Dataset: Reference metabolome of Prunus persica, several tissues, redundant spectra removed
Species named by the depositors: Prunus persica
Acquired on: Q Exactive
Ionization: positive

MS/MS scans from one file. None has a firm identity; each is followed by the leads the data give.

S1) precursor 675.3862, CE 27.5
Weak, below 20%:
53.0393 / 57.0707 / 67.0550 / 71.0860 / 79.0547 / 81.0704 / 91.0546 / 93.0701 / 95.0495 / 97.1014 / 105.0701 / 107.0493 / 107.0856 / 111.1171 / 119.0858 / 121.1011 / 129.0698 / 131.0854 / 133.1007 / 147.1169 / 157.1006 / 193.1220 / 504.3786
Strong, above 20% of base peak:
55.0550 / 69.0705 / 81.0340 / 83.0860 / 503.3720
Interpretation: Tentative composition C34H60O11P+.
Peaks: m/z 55.0550 C4H7+; m/z 57.0707 C4H9+; m/z 67.0550 C5H7+; m/z 69.0705 C5H9+; m/z 71.0860 C5H11+; m/z 79.0547 C6H7+; m/z 81.0340 C5H5O+; m/z 81.0704 C6H9+; m/z 83.0860 C6H11+; m/z 91.0546 C7H7+; m/z 93.0701 C7H9+; m/z 95.0495 C6H7O+; m/z 97.1014 C7H13+; m/z 105.0701 C8H9+; m/z 107.0493 C7H7O+; m/z 107.0856 C8H11+; m/z 119.0858 C9H11+; m/z 121.1011 C9H13+; m/z 129.0698 C10H9+; m/z 131.0854 C10H11+; m/z 133.1007 C10H13+; m/z 147.1169 C11H15+; m/z 157.1006 C12H13+; m/z 193.1220 C12H17O2+; m/z 503.3720 C31H51O5+

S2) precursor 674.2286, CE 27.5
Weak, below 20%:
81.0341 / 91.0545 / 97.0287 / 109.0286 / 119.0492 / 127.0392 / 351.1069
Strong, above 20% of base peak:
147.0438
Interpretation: [M+NH4]+ of C29H36O17; a weak lead is CC(=O)OCC1OC(CO)(OC2OC(COC(C)=O)C(OC(C)=O)C(OC(C)=O)C2O)C(OC(=O)C=Cc2ccc(O)cc2)C1O or something close to it. (p = 0.53).
Peaks: m/z 91.0545 C7H7+; m/z 97.0287 C5H5O2+; m/z 109.0286 C6H5O2+; m/z 119.0492 C8H7O+; m/z 147.0438 C9H7O2+; m/z 351.1069 C17H19O8+

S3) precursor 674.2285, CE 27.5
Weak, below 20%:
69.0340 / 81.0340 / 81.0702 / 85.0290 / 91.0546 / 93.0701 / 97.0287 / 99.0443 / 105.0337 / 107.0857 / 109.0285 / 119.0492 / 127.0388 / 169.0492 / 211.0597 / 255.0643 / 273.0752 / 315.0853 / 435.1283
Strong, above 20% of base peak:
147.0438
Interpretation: [M+NH4]+ of C29H36O17; a weak lead is CC(=O)OCC1OC(CO)(OC2OC(COC(C)=O)C(OC(C)=O)C(OC(C)=O)C2O)C(OC(=O)C=Cc2ccc(O)cc2)C1O or something close to it. (p = 0.53).
Peaks: m/z 81.0340 C5H5O+; m/z 91.0546 C7H7+; m/z 99.0443 C5H7O2+; m/z 109.0285 C6H5O2+; m/z 119.0492 C8H7O+; m/z 127.0388 C6H7O3+; m/z 147.0438 C9H7O2+; m/z 169.0492 C8H9O4+

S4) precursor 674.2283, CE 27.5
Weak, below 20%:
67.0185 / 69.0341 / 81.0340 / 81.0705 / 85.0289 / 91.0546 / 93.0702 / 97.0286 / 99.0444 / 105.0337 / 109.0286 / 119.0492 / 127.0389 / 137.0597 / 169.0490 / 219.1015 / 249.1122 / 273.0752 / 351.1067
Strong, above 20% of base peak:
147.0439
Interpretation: [M+NH4]+ of C29H36O17; a weak lead is CC(=O)OCC1OC(CO)(OC2OC(COC(C)=O)C(OC(C)=O)C(OC(C)=O)C2O)C(OC(=O)C=Cc2ccc(O)cc2)C1O or something close to it. Class: Carboxylic acids and derivatives. (p = 0.53).
Peaks: m/z 81.0340 C5H5O+; m/z 91.0546 C7H7+; m/z 105.0337 C7H5O+; m/z 109.0286 C6H5O2+; m/z 119.0492 C8H7O+; m/z 127.0389 C6H7O3+; m/z 147.0439 C9H7O2+; m/z 273.0752 C15H13O5+; m/z 351.1067 C17H19O8+

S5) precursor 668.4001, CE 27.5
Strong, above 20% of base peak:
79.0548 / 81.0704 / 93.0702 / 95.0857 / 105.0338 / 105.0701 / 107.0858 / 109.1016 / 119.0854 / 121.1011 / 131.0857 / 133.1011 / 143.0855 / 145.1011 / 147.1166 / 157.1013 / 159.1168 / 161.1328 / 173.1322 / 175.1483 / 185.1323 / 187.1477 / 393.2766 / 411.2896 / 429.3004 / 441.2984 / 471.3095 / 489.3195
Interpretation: C35H58NO11+; most likely C35H54O11 as [M+NH4]+. No structure assigned. (p = 0.85).
Peaks: m/z 79.0548 C6H7+; m/z 81.0704 C6H9+; m/z 93.0702 C7H9+; m/z 95.0857 C7H11+; m/z 105.0338 C7H5O+; m/z 105.0701 C8H9+; m/z 107.0858 C8H11+; m/z 109.1016 C8H13+; m/z 119.0854 C9H11+; m/z 121.1011 C9H13+; m/z 131.0857 C10H11+; m/z 133.1011 C10H13+; m/z 143.0855 C11H11+; m/z 145.1011 C11H13+; m/z 147.1166 C11H15+; m/z 157.1013 C12H13+; m/z 159.1168 C12H15+; m/z 161.1328 C12H17+; m/z 173.1322 C13H17+; m/z 175.1483 C13H19+; m/z 185.1323 C14H17+; m/z 187.1477 C14H19+; m/z 411.2896 C27H39O3+; m/z 429.3004 C27H41O4+; m/z 471.3095 C29H43O5+

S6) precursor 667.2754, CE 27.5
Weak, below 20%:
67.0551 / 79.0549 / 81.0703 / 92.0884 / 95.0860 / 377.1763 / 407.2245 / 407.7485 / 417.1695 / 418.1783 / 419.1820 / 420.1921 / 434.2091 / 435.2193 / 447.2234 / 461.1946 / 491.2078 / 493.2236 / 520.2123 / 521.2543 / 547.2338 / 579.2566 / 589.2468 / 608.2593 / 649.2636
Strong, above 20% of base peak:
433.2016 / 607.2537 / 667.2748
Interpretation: Losses from the precursor: C2H4O2 to 607.2537. By mass alone: 95.0860 C7H11+, 81.0703 C6H9+, 79.0549 C6H7+. Candidate ion formulas, none certain: C37H39N4O8+, score 0.13. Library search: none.

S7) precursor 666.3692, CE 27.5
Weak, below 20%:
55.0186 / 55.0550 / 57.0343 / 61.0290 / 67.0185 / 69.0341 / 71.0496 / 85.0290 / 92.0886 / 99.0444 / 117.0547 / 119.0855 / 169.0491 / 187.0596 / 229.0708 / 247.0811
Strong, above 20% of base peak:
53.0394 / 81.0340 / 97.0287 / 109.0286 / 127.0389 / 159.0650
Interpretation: Tentative composition C31H56NO14+. (p = 0.81).
Peaks: m/z 53.0394 C4H5+; m/z 57.0343 C3H5O+; m/z 67.0185 C4H3O+; m/z 69.0341 C4H5O+; m/z 81.0340 C5H5O+; m/z 85.0290 C4H5O2+; m/z 97.0287 C5H5O2+; m/z 99.0444 C5H7O2+; m/z 109.0286 C6H5O2+; m/z 117.0547 C5H9O3+; m/z 127.0389 C6H7O3+; m/z 159.0650 C7H11O4+; m/z 187.0596 C8H11O5+; m/z 247.0811 C10H15O7+

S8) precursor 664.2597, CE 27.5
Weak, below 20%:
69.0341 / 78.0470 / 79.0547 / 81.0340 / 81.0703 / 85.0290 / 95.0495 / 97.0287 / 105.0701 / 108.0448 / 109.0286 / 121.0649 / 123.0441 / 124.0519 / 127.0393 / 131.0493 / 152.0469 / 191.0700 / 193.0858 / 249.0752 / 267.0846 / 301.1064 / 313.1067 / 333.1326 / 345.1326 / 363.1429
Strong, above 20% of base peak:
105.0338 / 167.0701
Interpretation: Tentative composition C32H42NO14+. (p = 0.61).
Peaks: m/z 81.0340 C5H5O+; m/z 105.0338 C7H5O+; m/z 123.0441 C7H7O2+; m/z 167.0701 C9H11O3+; m/z 249.0752 C13H13O5+; m/z 333.1326 C18H21O6+; m/z 345.1326 C19H21O6+

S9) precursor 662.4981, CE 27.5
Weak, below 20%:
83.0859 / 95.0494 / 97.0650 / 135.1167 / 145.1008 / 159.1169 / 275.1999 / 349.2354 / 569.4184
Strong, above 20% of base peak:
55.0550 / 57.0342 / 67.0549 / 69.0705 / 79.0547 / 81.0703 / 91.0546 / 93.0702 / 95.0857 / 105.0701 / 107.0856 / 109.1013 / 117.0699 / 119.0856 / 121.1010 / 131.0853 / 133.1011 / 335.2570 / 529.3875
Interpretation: Tentative composition C39H68NO7+. (p = 0.59).
Peaks: m/z 55.0550 C4H7+; m/z 57.0342 C3H5O+; m/z 67.0549 C5H7+; m/z 69.0705 C5H9+; m/z 79.0547 C6H7+; m/z 81.0703 C6H9+; m/z 83.0859 C6H11+; m/z 91.0546 C7H7+; m/z 93.0702 C7H9+; m/z 95.0494 C6H7O+; m/z 95.0857 C7H11+; m/z 97.0650 C6H9O+; m/z 105.0701 C8H9+; m/z 107.0856 C8H11+; m/z 109.1013 C8H13+; m/z 117.0699 C9H9+; m/z 119.0856 C9H11+; m/z 121.1010 C9H13+; m/z 131.0853 C10H11+; m/z 133.1011 C10H13+; m/z 135.1167 C10H15+; m/z 145.1008 C11H13+; m/z 159.1169 C12H15+; m/z 275.1999 C18H27O2+; m/z 529.3875 C33H53O5+

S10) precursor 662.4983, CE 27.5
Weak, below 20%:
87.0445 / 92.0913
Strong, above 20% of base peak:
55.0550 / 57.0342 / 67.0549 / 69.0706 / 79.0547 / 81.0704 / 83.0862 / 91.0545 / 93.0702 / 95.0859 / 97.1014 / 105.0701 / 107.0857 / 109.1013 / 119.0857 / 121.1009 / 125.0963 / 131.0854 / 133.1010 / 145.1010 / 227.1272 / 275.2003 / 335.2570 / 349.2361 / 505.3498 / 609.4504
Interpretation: Tentative composition C39H68NO7+. (p = 0.59).
Peaks: m/z 55.0550 C4H7+; m/z 57.0342 C3H5O+; m/z 67.0549 C5H7+; m/z 69.0706 C5H9+; m/z 79.0547 C6H7+; m/z 81.0704 C6H9+; m/z 83.0862 C6H11+; m/z 87.0445 C4H7O2+; m/z 91.0545 C7H7+; m/z 93.0702 C7H9+; m/z 95.0859 C7H11+; m/z 97.1014 C7H13+; m/z 105.0701 C8H9+; m/z 107.0857 C8H11+; m/z 109.1013 C8H13+; m/z 119.0857 C9H11+; m/z 121.1009 C9H13+; m/z 125.0963 C8H13O+; m/z 131.0854 C10H11+; m/z 133.1010 C10H13+; m/z 145.1010 C11H13+; m/z 227.1272 C12H19O4+; m/z 275.2003 C18H27O2+; m/z 609.4504 C39H61O5+ (2 H2O + NH3 lost)

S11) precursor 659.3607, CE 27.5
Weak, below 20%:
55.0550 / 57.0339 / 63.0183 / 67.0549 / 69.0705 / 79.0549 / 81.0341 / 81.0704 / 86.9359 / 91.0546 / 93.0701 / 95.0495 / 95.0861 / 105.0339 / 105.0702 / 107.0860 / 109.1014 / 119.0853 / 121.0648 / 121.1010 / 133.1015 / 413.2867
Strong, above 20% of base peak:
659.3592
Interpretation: By mass alone: 133.1015 C10H13+, 121.1010 C9H13+, 121.0648 C8H9O+, 119.0853 C9H11+, 109.1014 C8H13+, 107.0860 C8H11+, 105.0702 C8H9+, 95.0861 C7H11+, 95.0495 C6H7O+, 93.0701 C7H9+, 91.0546 C7H7+, 81.0704 C6H9+, 81.0341 C5H5O+, 79.0549 C6H7+, 69.0705 C5H9+, 67.0549 C5H7+, 57.0339 C3H5O+. Often a marker: 91.0546 (benzyl or tropylium); isomers are possible. Candidate ion formulas, none certain: C37H55O8S+, score 0.43. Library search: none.

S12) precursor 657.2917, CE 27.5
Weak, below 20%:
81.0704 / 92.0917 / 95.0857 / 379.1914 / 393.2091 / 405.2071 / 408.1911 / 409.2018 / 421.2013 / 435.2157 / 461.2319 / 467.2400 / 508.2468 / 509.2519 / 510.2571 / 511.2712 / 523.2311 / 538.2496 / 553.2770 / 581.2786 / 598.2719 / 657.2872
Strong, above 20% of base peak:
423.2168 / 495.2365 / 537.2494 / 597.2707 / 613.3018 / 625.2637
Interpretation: C36H41N4O8+; most likely C36H40N4O8 as [M+H]+. No structure assigned. Class: Tetrapyrroles and derivatives. (p = 0.89).
Peaks: m/z 81.0704 C6H9+; m/z 95.0857 C7H11+; m/z 408.1911 C23H26N3O4+; m/z 461.2319 C29H33O5+; m/z 509.2519 C28H35N3O6+•; m/z 523.2311 C28H33N3O7+•; m/z 597.2707 C34H37N4O6+ (C2H4O2 lost); m/z 613.3018 C35H41N4O6+ (CO2 lost); m/z 657.2872 C36H41N4O8+ precursor

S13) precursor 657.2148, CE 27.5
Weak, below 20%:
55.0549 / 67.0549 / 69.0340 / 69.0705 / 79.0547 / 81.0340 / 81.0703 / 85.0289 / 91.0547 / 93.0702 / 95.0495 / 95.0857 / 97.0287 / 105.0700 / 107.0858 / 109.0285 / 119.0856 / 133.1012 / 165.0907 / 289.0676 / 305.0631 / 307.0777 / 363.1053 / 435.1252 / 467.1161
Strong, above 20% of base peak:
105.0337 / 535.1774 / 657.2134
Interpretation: Tentative composition C31H38NaO14+. (p = 0.83).
Peaks: m/z 55.0549 C4H7+; m/z 67.0549 C5H7+; m/z 69.0340 C4H5O+; m/z 69.0705 C5H9+; m/z 79.0547 C6H7+; m/z 81.0340 C5H5O+; m/z 81.0703 C6H9+; m/z 85.0289 C4H5O2+; m/z 91.0547 C7H7+; m/z 93.0702 C7H9+; m/z 95.0495 C6H7O+; m/z 95.0857 C7H11+; m/z 97.0287 C5H5O2+; m/z 105.0337 C7H5O+; m/z 105.0700 C8H9+; m/z 107.0858 C8H11+; m/z 109.0285 C6H5O2+; m/z 119.0856 C9H11+; m/z 133.1012 C10H13+; m/z 165.0907 C10H13O2+; m/z 289.0676 C13H14NaO6+; m/z 305.0631 C13H14NaO7+; m/z 363.1053 C16H20NaO8+; m/z 435.1252 C19H24NaO10+; m/z 467.1161 C19H24NaO12+; m/z 535.1774 C24H32NaO12+; m/z 657.2134 C31H38NaO14+ precursor

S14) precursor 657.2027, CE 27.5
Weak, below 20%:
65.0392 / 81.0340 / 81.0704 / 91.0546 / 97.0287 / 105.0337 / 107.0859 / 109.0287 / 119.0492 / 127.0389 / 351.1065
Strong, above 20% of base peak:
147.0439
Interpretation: [M+H]+ of C29H36O17; a weak lead is CC(=O)OCC1OC(CO)(OC2OC(COC(C)=O)C(OC(C)=O)C(OC(C)=O)C2O)C(OC(=O)C=Cc2ccc(O)cc2)C1O or something close to it. (p = 0.52).
Peaks: m/z 91.0546 C7H7+; m/z 97.0287 C5H5O2+; m/z 119.0492 C8H7O+; m/z 147.0439 C9H7O2+

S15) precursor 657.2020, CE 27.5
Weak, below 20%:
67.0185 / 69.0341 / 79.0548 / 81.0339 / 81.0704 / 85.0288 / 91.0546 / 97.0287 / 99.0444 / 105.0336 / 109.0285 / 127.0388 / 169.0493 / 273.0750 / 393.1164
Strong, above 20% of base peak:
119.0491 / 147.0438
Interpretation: [M+H]+ of C29H36O17; a weak lead is CC(=O)OCC1OC(CO)(OC2OC(COC(C)=O)C(OC(C)=O)C(OC(C)=O)C2O)C(OC(=O)C=Cc2ccc(O)cc2)C1O or something close to it. Class: Carboxylic acids and derivatives. (p = 0.52).
Peaks: m/z 67.0185 C4H3O+; m/z 81.0339 C5H5O+; m/z 91.0546 C7H7+; m/z 109.0285 C6H5O2+; m/z 119.0491 C8H7O+; m/z 127.0388 C6H7O3+; m/z 147.0438 C9H7O2+; m/z 273.0750 C15H13O5+

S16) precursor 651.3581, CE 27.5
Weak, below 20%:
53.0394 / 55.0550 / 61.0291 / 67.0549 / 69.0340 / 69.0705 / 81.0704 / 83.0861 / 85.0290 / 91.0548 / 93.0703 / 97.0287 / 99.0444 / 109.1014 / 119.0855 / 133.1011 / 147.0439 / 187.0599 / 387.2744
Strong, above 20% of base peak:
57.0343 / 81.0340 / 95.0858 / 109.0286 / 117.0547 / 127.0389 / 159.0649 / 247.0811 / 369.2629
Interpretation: C31H55O14+; most likely C31H54O14 as [M+H]+. No structure assigned. (p = 0.83).
Peaks: m/z 53.0394 C4H5+; m/z 55.0550 C4H7+; m/z 57.0343 C3H5O+; m/z 61.0291 C2H5O2+; m/z 67.0549 C5H7+; m/z 69.0340 C4H5O+; m/z 69.0705 C5H9+; m/z 81.0340 C5H5O+; m/z 81.0704 C6H9+; m/z 83.0861 C6H11+; m/z 85.0290 C4H5O2+; m/z 91.0548 C7H7+; m/z 93.0703 C7H9+; m/z 95.0858 C7H11+; m/z 97.0287 C5H5O2+; m/z 99.0444 C5H7O2+; m/z 109.0286 C6H5O2+; m/z 109.1014 C8H13+; m/z 117.0547 C5H9O3+; m/z 119.0855 C9H11+; m/z 127.0389 C6H7O3+; m/z 133.1011 C10H13+; m/z 147.0439 C9H7O2+; m/z 159.0649 C7H11O4+; m/z 187.0599 C8H11O5+; m/z 247.0811 C10H15O7+; m/z 369.2629 C21H37O5+; m/z 387.2744 C21H39O6+

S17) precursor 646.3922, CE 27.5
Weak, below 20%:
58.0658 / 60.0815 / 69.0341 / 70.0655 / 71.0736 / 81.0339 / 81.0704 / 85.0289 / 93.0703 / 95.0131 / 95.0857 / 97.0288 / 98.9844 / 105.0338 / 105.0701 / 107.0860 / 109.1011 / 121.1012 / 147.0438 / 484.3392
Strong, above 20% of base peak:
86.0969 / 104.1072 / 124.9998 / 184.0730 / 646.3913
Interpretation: Losses from the precursor: C6H10O5 to 484.3392. By mass alone: 104.1072 C5H14NO+, 86.0969 C5H12N+. Often a marker: 104.1072 (choline); isomers are possible. Candidate ion formulas, none certain: C34H57NNaO9+, score 0.21. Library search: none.

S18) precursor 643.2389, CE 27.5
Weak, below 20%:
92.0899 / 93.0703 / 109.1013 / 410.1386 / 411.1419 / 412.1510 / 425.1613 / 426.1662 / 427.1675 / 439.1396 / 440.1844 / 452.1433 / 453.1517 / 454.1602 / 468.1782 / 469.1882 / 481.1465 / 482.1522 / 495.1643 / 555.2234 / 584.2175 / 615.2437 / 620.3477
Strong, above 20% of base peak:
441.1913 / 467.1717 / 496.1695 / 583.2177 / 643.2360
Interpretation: Tentative composition C34H35N4O9+. (p = 0.81).
Peaks: m/z 411.1419 C18H23N2O9+; m/z 412.1510 C21H22N3O6+; m/z 426.1662 C22H24N3O6+; m/z 468.1782 C24H26N3O7+; m/z 469.1882 C27H25N4O4+; m/z 555.2234 C31H31N4O6+ (C3H4O3 lost); m/z 583.2177 C32H31N4O7+ (C2H4O2 lost); m/z 615.2437 C33H35N4O8+ (CO lost); m/z 643.2360 C34H35N4O9+ precursor

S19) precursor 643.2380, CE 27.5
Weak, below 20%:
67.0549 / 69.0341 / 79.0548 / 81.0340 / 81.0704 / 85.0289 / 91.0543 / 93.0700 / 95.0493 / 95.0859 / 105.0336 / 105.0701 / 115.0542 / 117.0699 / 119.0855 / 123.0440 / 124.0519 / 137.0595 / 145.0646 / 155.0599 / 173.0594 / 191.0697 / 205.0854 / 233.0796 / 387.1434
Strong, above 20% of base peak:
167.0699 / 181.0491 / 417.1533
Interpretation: C33H39O13+; most likely C33H38O13 as [M+H]+. No structure assigned. (p = 0.71).
Peaks: m/z 105.0336 C7H5O+; m/z 117.0699 C9H9+; m/z 123.0440 C7H7O2+; m/z 137.0595 C8H9O2+; m/z 145.0646 C10H9O+; m/z 167.0699 C9H11O3+; m/z 173.0594 C11H9O2+; m/z 181.0491 C9H9O4+; m/z 387.1434 C21H23O7+; m/z 417.1533 C22H25O8+
